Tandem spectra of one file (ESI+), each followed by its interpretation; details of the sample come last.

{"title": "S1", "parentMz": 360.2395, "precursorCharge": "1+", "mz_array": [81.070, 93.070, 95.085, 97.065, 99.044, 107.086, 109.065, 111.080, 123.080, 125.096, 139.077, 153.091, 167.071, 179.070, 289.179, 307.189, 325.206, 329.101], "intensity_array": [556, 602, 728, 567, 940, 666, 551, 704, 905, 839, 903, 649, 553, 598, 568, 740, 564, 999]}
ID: Best ion formula, uncertain: C18H34NO6+. This scan alone may not settle the call. Retention 203 s.
Peak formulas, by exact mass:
81.070 C6H9+
93.070 C7H9+
95.085 C7H11+
97.065 C6H9O+
99.044 C5H7O2+
107.086 C8H11+
109.065 C7H9O+
111.080 C7H11O+
153.091 C9H13O2+
167.071 C9H11O3+
179.070 C10H11O3+
289.179 C18H25O3+
307.189 C18H27O4+

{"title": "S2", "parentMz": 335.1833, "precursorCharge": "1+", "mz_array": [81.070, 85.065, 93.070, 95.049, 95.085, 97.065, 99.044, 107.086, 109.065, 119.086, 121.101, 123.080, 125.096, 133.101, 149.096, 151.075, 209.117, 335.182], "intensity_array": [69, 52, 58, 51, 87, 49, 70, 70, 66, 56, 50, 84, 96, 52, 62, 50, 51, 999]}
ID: Ion C17H28NaO5+, likely [M+Na]+ of C17H28O5; structure open. This scan alone may not settle the call. Retention 211 s.
Peak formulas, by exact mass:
81.070 C6H9+
85.065 C5H9O+
93.070 C7H9+
95.049 C6H7O+
95.085 C7H11+
97.065 C6H9O+
99.044 C5H7O2+
107.086 C8H11+
109.065 C7H9O+
119.086 C9H11+
133.101 C10H13+
149.096 C10H13O+
151.075 C9H11O2+
209.117 C12H17O3+
335.182 precursor

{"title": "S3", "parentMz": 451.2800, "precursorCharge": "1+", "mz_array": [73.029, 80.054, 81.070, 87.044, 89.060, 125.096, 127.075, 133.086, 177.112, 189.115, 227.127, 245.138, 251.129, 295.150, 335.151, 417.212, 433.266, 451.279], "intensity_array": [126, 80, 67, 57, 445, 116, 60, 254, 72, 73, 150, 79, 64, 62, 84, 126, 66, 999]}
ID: Formula candidates: C24H39N2O6+ 0.42. By mass alone: 89.060 C4H9O2+, 87.044 C4H7O2+, 73.029 C3H5O2+. Often a marker: 89.060 (polyethylene glycol unit); isomers are possible. Retention 196 s.

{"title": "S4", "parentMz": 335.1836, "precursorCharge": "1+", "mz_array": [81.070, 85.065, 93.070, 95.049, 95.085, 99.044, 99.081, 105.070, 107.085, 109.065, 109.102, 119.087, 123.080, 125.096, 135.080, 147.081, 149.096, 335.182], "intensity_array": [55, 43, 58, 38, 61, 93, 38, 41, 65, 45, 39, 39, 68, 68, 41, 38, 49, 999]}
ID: Ion C17H28NaO5+, likely [M+Na]+ of C17H28O5; structure open. Retention 222 s.
Peak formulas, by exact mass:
81.070 C6H9+
85.065 C5H9O+
93.070 C7H9+
95.049 C6H7O+
95.085 C7H11+
99.044 C5H7O2+
99.081 C6H11O+
105.070 C8H9+
107.085 C8H11+
109.065 C7H9O+
109.102 C8H13+
119.087 C9H11+
147.081 C10H11O+
149.096 C10H13O+
335.182 precursor

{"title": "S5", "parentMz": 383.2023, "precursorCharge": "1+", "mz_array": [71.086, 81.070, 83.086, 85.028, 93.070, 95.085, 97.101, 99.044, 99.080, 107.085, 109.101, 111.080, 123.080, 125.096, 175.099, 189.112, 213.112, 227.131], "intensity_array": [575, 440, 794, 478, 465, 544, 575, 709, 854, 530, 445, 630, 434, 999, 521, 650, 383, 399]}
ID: By mass alone: 97.101 C7H13+, 83.086 C6H11+, 71.086 C5H11+. Retention 221 s.

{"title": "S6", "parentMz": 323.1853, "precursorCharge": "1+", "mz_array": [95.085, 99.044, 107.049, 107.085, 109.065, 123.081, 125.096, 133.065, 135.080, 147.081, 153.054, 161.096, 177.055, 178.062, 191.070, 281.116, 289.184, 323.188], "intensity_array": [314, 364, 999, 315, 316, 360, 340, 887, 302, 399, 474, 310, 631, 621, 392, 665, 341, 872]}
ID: Ion C18H27O5+, likely [M+H]+ of C18H26O5; structure open. Retention 216 s.
Peak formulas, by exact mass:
95.085 C7H11+
99.044 C5H7O2+
107.049 C7H7O+
107.085 C8H11+
109.065 C7H9O+
133.065 C9H9O+
147.081 C10H11O+
153.054 C8H9O3+
161.096 C11H13O+
177.055 C10H9O3+
191.070 C11H11O3+
323.188 precursor

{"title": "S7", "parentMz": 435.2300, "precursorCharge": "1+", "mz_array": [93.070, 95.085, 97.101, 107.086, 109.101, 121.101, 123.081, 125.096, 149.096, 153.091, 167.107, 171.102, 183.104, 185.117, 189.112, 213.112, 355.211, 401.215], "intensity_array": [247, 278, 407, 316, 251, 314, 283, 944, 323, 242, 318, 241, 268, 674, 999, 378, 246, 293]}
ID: Best ion formula, uncertain: C22H36NaO7+. This ion alone may not settle the call. Retention 215 s.
Peak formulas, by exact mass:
93.070 C7H9+
95.085 C7H11+
97.101 C7H13+
107.086 C8H11+
109.101 C8H13+
149.096 C10H13O+
153.091 C9H13O2+
167.107 C10H15O2+
171.102 C9H15O3+
185.117 C10H17O3+
189.112 C9H17O4+
213.112 C11H17O4+

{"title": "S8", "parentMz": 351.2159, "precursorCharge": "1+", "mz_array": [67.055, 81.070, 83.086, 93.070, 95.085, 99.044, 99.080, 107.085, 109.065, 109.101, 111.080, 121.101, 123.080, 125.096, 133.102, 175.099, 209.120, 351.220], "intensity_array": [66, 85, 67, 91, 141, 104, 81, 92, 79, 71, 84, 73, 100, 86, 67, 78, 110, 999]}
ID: Ion C20H31O5+, likely [M+H]+ of C20H30O5; structure open. Retention 230 s.
Peak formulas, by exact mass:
67.055 C5H7+
81.070 C6H9+
83.086 C6H11+
93.070 C7H9+
95.085 C7H11+
99.044 C5H7O2+
99.080 C6H11O+
107.085 C8H11+
109.065 C7H9O+
109.101 C8H13+
111.080 C7H11O+
133.102 C10H13+
351.220 precursor

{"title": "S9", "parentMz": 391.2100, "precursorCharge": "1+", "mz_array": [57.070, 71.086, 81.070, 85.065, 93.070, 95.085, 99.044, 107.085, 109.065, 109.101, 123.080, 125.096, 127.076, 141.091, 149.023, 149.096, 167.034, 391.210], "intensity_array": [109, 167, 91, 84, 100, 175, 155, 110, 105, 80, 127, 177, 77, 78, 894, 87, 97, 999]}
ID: Best ion formula, uncertain: C20H32NaO6+. Retention 216 s.
Peak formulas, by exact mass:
57.070 C4H9+
71.086 C5H11+
81.070 C6H9+
85.065 C5H9O+
93.070 C7H9+
95.085 C7H11+
99.044 C5H7O2+
107.085 C8H11+
109.065 C7H9O+
109.101 C8H13+
127.076 C7H11O2+
141.091 C8H13O2+
149.023 C8H5O3+
149.096 C10H13O+
167.034 C8H7O4+
391.210 precursor

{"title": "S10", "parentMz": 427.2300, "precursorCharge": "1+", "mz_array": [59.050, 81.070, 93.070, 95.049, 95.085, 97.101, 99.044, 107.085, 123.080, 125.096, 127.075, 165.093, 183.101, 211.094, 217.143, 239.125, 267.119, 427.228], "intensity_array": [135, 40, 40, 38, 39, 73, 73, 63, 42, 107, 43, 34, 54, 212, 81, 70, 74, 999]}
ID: Best ion formula, uncertain: C20H36NaO8+. Retention 223 s.
Peak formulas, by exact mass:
59.050 C3H7O+
81.070 C6H9+
93.070 C7H9+
95.049 C6H7O+
95.085 C7H11+
97.101 C7H13+
99.044 C5H7O2+
107.085 C8H11+
127.075 C7H11O2+
211.094 C9H16NaO4+
217.143 C11H21O4+
267.119 C12H20NaO5+
427.228 precursor

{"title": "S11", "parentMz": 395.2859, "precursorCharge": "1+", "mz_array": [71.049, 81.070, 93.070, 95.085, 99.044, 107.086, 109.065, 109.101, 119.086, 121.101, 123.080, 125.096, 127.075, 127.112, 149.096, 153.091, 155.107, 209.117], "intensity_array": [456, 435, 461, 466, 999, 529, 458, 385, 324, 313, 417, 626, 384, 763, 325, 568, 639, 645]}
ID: By mass alone: 119.086 C9H11+. Retention 228 s.

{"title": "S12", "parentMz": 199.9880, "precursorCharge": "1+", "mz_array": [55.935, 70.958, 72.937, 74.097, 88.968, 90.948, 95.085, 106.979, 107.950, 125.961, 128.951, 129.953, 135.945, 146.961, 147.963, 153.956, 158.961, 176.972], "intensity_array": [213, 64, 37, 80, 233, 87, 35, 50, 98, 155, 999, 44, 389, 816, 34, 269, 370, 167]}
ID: Reads as inorganic or metal-containing ion. Retention 204 s.

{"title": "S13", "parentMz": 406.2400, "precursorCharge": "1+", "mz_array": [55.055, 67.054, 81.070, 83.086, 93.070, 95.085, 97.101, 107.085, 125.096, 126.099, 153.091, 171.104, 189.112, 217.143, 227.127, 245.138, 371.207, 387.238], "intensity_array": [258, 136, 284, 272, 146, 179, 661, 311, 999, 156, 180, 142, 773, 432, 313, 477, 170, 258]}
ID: By mass alone: 97.101 C7H13+, 83.086 C6H11+, 67.054 C5H7+, 55.055 C4H7+. Retention 221 s.

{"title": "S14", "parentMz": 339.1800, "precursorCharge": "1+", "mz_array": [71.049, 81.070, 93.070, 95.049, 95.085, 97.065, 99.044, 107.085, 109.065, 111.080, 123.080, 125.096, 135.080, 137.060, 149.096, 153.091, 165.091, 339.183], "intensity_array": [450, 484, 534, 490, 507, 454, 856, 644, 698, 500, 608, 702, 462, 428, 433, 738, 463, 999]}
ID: Ion C18H27O6+, likely [M+H]+ of C18H26O6; structure open. This scan alone may not settle the call. Retention 198 s.
Peak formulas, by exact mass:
71.049 C4H7O+
81.070 C6H9+
93.070 C7H9+
95.049 C6H7O+
95.085 C7H11+
97.065 C6H9O+
99.044 C5H7O2+
107.085 C8H11+
109.065 C7H9O+
111.080 C7H11O+
137.060 C8H9O2+
149.096 C10H13O+
153.091 C9H13O2+
165.091 C10H13O2+
339.183 precursor

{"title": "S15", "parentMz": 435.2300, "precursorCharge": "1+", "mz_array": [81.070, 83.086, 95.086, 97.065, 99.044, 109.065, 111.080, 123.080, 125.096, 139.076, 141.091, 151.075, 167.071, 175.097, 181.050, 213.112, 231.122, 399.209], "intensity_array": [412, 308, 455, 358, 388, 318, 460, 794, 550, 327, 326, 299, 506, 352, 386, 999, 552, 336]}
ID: Mass differences fit 2 H2O to 399.209. By mass alone: 83.086 C6H11+. Retention 202 s.

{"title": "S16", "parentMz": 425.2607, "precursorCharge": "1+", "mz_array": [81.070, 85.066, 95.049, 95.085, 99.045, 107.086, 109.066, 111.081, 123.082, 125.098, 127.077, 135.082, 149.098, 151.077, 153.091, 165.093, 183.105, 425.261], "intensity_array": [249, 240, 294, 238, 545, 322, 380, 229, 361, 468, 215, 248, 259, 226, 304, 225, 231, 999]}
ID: By mass alone: 109.066 C7H9O+. Retention 198 s.

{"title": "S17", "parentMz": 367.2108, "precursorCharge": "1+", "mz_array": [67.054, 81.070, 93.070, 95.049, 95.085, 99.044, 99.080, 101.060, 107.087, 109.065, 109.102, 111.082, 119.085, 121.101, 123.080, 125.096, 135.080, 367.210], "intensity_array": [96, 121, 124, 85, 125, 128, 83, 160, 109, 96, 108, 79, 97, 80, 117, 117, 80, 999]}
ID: Best ion formula, uncertain: C20H31O6+. Retention 217 s.
Peak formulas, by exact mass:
67.054 C5H7+
81.070 C6H9+
93.070 C7H9+
95.049 C6H7O+
95.085 C7H11+
99.044 C5H7O2+
99.080 C6H11O+
101.060 C5H9O2+
107.087 C8H11+
109.065 C7H9O+
109.102 C8H13+
111.082 C7H11O+
119.085 C9H11+
367.210 precursor

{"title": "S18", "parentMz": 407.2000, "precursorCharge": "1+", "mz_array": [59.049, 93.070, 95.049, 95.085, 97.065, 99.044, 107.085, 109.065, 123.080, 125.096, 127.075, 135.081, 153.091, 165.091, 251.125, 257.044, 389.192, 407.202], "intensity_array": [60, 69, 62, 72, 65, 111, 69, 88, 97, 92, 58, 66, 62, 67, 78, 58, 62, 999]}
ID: Ion C20H32NaO7+, likely [M+Na]+ of C20H32O7; structure open. This scan alone may not settle the call. Retention 200 s.
Peak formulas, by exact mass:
59.049 C3H7O+
93.070 C7H9+
95.049 C6H7O+
95.085 C7H11+
97.065 C6H9O+
99.044 C5H7O2+
107.085 C8H11+
109.065 C7H9O+
127.075 C7H11O2+
153.091 C9H13O2+
165.091 C10H13O2+
389.192 C20H30NaO6+
407.202 precursor

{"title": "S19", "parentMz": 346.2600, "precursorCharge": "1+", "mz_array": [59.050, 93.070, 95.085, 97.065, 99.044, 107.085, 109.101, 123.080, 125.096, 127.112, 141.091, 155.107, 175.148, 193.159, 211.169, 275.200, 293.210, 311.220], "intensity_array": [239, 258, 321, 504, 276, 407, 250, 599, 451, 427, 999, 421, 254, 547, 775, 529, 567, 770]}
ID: Best ion formula, uncertain: C18H36NO5+. Retention 201 s.
Peak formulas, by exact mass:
59.050 C3H7O+
93.070 C7H9+
95.085 C7H11+
97.065 C6H9O+
99.044 C5H7O2+
107.085 C8H11+
109.101 C8H13+
127.112 C8H15O+
141.091 C8H13O2+
155.107 C9H15O2+
175.148 C13H19+
211.169 C13H23O2+
275.200 C18H27O2+
293.210 C18H29O3+
311.220 C18H31O4+

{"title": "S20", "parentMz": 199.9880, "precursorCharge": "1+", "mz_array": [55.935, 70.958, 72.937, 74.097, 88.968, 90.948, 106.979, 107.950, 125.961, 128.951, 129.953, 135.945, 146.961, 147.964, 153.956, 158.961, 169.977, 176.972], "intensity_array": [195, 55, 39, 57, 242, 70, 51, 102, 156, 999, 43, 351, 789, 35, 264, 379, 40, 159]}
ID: Reads as inorganic or metal-containing ion. Retention 234 s.

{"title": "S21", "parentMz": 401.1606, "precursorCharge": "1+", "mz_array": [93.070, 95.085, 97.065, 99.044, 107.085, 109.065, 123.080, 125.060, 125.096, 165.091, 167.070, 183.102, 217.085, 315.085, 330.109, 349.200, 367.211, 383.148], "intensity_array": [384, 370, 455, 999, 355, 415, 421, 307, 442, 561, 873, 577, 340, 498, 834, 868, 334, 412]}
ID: Best ion formula, uncertain: C22H25O7+. Retention 193 s.
Peak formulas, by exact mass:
93.070 C7H9+
95.085 C7H11+
97.065 C6H9O+
99.044 C5H7O2+
107.085 C8H11+
109.065 C7H9O+
125.060 C7H9O2+
165.091 C10H13O2+
167.070 C9H11O3+
183.102 C10H15O3+
217.085 C13H13O3+
315.085 C17H15O6+
383.148 C22H23O6+

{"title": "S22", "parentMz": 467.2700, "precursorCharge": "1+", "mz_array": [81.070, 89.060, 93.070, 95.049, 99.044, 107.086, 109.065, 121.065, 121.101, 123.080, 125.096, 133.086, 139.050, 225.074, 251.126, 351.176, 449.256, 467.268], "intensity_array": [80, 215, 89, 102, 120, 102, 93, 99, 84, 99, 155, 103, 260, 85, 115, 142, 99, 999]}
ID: By mass alone: 89.060 C4H9O2+, 81.070 C6H9+. Often a marker: 89.060 (polyethylene glycol unit); isomers are possible. Retention 196 s.

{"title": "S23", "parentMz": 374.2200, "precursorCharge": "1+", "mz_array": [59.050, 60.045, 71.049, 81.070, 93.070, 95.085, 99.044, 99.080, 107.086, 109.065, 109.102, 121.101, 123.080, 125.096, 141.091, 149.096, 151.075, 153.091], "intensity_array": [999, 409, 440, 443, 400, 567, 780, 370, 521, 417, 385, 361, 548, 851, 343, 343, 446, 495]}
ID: Formula candidates: C18H32NO7+ 0.12. By mass alone: 109.102 C8H13+, 60.045 C2H6NO+, 59.050 C3H7O+. Retention 225 s.

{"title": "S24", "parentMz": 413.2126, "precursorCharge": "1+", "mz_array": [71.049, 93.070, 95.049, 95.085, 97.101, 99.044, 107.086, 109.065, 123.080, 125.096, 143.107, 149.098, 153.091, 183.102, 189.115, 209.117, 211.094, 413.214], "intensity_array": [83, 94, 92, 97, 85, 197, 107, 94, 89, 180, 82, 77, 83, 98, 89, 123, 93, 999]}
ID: Ion C19H34NaO8+, likely [M+Na]+ of C19H34O8; structure open. This scan alone may not settle the call. Retention 208 s.
Peak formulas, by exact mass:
71.049 C4H7O+
93.070 C7H9+
95.049 C6H7O+
95.085 C7H11+
97.101 C7H13+
99.044 C5H7O2+
107.086 C8H11+
109.065 C7H9O+
143.107 C8H15O2+
153.091 C9H13O2+
183.102 C10H15O3+
209.117 C12H17O3+
413.214 precursor

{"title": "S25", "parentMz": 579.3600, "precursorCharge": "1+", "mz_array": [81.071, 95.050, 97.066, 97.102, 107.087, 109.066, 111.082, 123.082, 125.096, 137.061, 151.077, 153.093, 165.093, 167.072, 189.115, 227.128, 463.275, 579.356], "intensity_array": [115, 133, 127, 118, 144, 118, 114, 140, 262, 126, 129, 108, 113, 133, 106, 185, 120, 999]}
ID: By mass alone: 111.082 C7H11O+, 109.066 C7H9O+, 107.087 C8H11+, 97.102 C7H13+, 81.071 C6H9+. Retention 230 s.

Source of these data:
Species: Homo sapiens
Acquired on: Q Exactive
Preparation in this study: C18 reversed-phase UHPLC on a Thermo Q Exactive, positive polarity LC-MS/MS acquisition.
Method: C18 RP-UHPLC, positive mode, Q Exactive
Material: feces
Project: ONR HumanStudy
Keywords: Sleep
